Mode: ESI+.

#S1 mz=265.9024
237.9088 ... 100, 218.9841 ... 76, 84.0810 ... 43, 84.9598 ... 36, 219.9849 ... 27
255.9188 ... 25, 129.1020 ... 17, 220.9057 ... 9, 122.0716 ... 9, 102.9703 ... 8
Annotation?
Likely inorganic or metal-containing ion. Confidence 0.80. RT = 0.2 min

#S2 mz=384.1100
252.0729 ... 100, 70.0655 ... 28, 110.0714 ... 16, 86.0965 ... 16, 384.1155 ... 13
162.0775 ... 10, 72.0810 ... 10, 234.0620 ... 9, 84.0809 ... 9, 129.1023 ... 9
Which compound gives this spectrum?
Low-mass fragments fit 162.0775 C7H8N5+, 129.1023 C6H13N2O+, 110.0714 C5H8N3+, 86.0965 C5H12N+, 84.0809 C5H10N+, 72.0810 C4H10N+, 70.0655 C4H8N+. Commonly read as 110.0714 (histidine immonium), 70.0655 (proline immonium), though other structures fit. RT = 0.4 min

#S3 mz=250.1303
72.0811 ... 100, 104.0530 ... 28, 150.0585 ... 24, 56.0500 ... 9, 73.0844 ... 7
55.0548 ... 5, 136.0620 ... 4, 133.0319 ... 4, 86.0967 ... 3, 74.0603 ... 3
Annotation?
Low-mass fragments fit 72.0811 C4H10N+, 56.0500 C3H6N+. RT = 0.5 min

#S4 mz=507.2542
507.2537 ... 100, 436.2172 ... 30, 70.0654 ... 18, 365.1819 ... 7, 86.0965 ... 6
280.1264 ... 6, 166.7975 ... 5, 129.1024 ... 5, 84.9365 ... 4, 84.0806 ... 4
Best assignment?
Ion C21H36N6NaO7+, likely [M+Na]+ of C21H36N6O7; structure open. Class: Polypeptides. This ion alone may not settle the call. Confidence 0.89. RT = 0.5 min.
Peak formulas, by exact mass: 507.2537 C21H36N6NaO7+ (precursor); 436.2172 C18H31N5NaO6+ loss of C3H5NO; 365.1819 C17H25N4O5+; 129.1024 C6H13N2O+; 86.0965 C5H12N+; 84.0806 C5H10N+; 70.0654 C4H8N+

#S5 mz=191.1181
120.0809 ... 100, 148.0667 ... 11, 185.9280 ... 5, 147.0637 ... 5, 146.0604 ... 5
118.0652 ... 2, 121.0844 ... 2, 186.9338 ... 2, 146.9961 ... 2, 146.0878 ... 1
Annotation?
Ion C11H15N2O+, likely [M+H]+ of C11H14N2O; structure open. Confidence 0.89. RT = 0.6 min.
Peak formulas, by exact mass: 146.0604 C9H8NO+ loss of C2H7N; 120.0809 C8H10N+ loss of C3H5NO

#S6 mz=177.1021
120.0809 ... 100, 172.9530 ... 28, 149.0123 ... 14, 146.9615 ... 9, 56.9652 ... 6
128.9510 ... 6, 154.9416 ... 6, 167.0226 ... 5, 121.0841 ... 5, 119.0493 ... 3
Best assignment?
Ion formula probably C10H13N2O+. Confidence 0.82. RT = 0.6 min.
Peak formulas, by exact mass: 120.0809 C8H10N+ loss of C2H3NO

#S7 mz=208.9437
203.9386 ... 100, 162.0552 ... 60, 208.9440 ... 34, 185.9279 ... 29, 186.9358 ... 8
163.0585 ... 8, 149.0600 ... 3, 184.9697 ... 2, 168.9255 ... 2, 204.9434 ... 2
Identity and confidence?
Likely inorganic or metal-containing ion. Confidence 0.80. RT = 1.9 min

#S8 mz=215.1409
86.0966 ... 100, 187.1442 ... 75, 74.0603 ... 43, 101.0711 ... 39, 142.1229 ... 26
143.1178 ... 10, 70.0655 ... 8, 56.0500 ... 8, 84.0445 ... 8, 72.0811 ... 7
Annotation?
Low-mass fragments fit 143.1178 C7H15N2O+, 142.1229 C8H16NO+, 101.0711 C4H9N2O+, 86.0966 C5H12N+, 84.0445 C4H6NO+, 74.0603 C3H8NO+, 72.0811 C4H10N+, 70.0655 C4H8N+, 56.0500 C3H6N+. Commonly read as 86.0966 (leucine or isoleucine immonium), though other structures fit. RT = 2.8 min

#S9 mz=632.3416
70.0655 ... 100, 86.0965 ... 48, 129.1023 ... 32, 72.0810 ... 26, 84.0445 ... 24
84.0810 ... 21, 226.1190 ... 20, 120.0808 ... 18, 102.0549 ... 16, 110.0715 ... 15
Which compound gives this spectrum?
Ion formula probably C30H46N7O8+. Confidence 0.61. RT = 2.9 min.
Peak formulas, by exact mass: 226.1190 C10H16N3O3+; 129.1023 C6H13N2O+; 120.0808 C8H10N+; 110.0715 C5H8N3+; 102.0549 C4H8NO2+; 86.0965 C5H12N+; 84.0810 C5H10N+; 84.0445 C4H6NO+; 72.0810 C4H10N+; 70.0655 C4H8N+

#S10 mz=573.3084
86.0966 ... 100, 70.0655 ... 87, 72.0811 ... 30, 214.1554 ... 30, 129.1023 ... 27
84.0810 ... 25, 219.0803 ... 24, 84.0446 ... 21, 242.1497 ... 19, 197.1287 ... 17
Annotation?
Low-mass fragments fit 129.1023 C6H13N2O+, 86.0966 C5H12N+, 84.0810 C5H10N+, 84.0446 C4H6NO+, 72.0811 C4H10N+, 70.0655 C4H8N+. Commonly read as 86.0966 (leucine or isoleucine immonium), 84.0810 (lysine or pipecolate immonium), 84.0446 (glutamate or glutamine fragment), though other structures fit. Formula candidates: C21H45N6O12+ 0.27. RT = 3.0 min

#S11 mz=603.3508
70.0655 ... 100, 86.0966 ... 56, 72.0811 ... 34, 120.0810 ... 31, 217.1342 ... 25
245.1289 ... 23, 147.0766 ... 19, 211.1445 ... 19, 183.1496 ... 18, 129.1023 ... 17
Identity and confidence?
Ion C30H47N6O7+, likely [M+H]+ of C30H46N6O7; structure open. Confidence 0.88. RT = 3.2 min.
Peak formulas, by exact mass: 245.1289 C14H17N2O2+; 217.1342 C13H17N2O+; 211.1445 C11H19N2O2+; 183.1496 C10H19N2O+; 147.0766 C5H11N2O3+; 129.1023 C6H13N2O+; 120.0810 C8H10N+; 86.0966 C5H12N+; 72.0811 C4H10N+; 70.0655 C4H8N+

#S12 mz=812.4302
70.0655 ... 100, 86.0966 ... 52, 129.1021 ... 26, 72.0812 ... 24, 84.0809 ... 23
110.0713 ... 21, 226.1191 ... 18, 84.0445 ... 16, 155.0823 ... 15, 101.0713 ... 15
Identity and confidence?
Ion formula probably C39H58N9O10+. This ion alone may not settle the call. Confidence 0.59. RT = 3.3 min.
Peak formulas, by exact mass: 226.1191 C10H16N3O3+; 155.0823 C7H11N2O2+; 129.1021 C6H13N2O+; 110.0713 C5H8N3+; 101.0713 C4H9N2O+; 86.0966 C5H12N+; 84.0809 C5H10N+; 84.0445 C4H6NO+; 72.0812 C4H10N+; 70.0655 C4H8N+

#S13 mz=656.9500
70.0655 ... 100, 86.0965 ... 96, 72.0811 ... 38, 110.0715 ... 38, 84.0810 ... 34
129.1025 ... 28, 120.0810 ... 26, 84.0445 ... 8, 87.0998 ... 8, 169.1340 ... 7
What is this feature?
Low-mass fragments fit 169.1340 C9H17N2O+, 129.1025 C6H13N2O+, 120.0810 C8H10N+, 110.0715 C5H8N3+, 86.0965 C5H12N+, 84.0810 C5H10N+, 84.0445 C4H6NO+, 72.0811 C4H10N+, 70.0655 C4H8N+. Commonly read as 120.0810 (phenylalanine immonium), 110.0715 (histidine immonium), 86.0965 (leucine or isoleucine immonium), though other structures fit. RT = 3.8 min

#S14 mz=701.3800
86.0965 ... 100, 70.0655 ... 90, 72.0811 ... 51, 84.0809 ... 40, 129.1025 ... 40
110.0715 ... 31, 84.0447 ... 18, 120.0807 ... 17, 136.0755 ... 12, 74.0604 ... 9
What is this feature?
Low-mass fragments fit 129.1025 C6H13N2O+, 120.0807 C8H10N+, 110.0715 C5H8N3+, 86.0965 C5H12N+, 84.0809 C5H10N+, 84.0447 C4H6NO+, 74.0604 C3H8NO+, 72.0811 C4H10N+, 70.0655 C4H8N+. Commonly read as 120.0807 (phenylalanine immonium), 110.0715 (histidine immonium), 86.0965 (leucine or isoleucine immonium), though other structures fit. RT = 4.2 min

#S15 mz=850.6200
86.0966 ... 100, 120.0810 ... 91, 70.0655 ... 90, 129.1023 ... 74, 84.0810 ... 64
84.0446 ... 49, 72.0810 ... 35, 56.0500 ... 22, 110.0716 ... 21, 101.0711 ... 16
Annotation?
Low-mass fragments fit 129.1023 C6H13N2O+, 120.0810 C8H10N+, 110.0716 C5H8N3+, 101.0711 C4H9N2O+, 86.0966 C5H12N+, 84.0810 C5H10N+, 84.0446 C4H6NO+, 72.0810 C4H10N+, 70.0655 C4H8N+, 56.0500 C3H6N+. Commonly read as 120.0810 (phenylalanine immonium), 110.0716 (histidine immonium), 86.0966 (leucine or isoleucine immonium), though other structures fit. RT = 4.2 min

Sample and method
Sample origin: Mus musculus
Mass spectrometer: Q Exactive
Method: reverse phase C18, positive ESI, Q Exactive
Extract: methanol-water (1:1)
Data set: ABX 3D Mouse Plates 1-16
